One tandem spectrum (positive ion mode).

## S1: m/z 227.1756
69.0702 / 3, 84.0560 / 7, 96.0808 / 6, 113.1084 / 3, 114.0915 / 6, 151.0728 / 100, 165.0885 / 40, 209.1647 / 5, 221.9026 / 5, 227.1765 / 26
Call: Ion formula C12H23N2O2+; adduct and structure open. A better scan would help confirm this. Much of the strong signal is not assigned to this ion. Eluted at 1.9 min.

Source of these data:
Source given for the study: environmental samples
Instrument: Q Exactive HF
Study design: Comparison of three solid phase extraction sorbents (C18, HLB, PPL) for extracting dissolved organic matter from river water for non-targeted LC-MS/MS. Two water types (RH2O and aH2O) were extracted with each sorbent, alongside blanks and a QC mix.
Preparation in this study: Solid phase extraction of river water on C18, HLB or PPL cartridges; analysis by LC-MS/MS on a Q Exactive HF.
Run details: extract: C18 solid phase extraction; material: river water dissolved organic matter
Dataset: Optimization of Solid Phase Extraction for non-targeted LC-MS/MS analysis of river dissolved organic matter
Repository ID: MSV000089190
